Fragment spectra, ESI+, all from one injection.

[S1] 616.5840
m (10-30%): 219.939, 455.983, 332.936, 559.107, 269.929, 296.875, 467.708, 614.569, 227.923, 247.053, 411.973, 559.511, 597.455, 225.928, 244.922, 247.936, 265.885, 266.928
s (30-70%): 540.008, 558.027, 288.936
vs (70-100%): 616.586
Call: Not annotated. It comes off at 6.2 min.

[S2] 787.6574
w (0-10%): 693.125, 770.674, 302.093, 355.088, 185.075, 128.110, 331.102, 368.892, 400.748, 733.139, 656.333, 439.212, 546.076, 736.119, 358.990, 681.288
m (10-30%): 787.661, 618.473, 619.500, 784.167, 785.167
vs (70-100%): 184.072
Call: Tentatively the lipid SM 40:2;O2 (C45H89N2O6P, [M+H]+). The selected precursor is its M+2 isotope peak. It comes off at 5.9 min.

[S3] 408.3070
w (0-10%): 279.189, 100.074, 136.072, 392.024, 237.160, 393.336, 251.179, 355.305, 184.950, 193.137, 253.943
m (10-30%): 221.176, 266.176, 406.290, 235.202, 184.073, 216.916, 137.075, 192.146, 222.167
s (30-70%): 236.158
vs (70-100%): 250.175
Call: Tentative composition C24H42NO4+. This scan alone may not settle the call. Much of the strong signal is not assigned to this ion. It comes off at 5.4 min.

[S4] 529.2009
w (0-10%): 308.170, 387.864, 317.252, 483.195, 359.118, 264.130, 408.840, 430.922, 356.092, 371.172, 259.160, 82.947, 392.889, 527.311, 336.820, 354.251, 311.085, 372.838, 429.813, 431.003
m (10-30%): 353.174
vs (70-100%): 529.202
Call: Tentative composition C26H34NaO10+. This scan alone may not settle the call. It comes off at 3.6 min.

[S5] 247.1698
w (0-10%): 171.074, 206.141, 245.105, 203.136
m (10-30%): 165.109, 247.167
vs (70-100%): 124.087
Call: Possibly a dimer of the ion at 124.087. Candidate ion formulas, none certain: C16H23O2+ 0.40. It comes off at 5.0 min.

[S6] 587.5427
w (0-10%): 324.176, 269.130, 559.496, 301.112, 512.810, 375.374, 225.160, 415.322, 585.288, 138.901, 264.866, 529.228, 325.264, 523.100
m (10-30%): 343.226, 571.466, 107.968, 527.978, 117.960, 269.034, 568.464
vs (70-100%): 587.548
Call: Tentative composition C36H72N2NaO2+. Another ion of the same compound would help confirm this. It comes off at 5.1 min.

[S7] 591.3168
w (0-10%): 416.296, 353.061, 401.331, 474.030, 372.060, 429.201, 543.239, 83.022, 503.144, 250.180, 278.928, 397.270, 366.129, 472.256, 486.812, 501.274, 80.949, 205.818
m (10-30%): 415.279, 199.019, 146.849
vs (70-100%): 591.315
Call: Tentative composition C30H48NaO10+. This scan alone may not settle the call. It comes off at 3.6 min.

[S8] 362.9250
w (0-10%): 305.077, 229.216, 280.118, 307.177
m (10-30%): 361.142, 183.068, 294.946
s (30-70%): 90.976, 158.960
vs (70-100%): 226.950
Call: Reads as inorganic or metal-containing ion. It comes off at 7.5 min.

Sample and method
Organism: Homo sapiens
MS platform: maXis
Study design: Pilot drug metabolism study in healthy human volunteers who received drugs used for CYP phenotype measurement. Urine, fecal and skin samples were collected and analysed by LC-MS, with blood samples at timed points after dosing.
Title: DrugMetabolism
Accession: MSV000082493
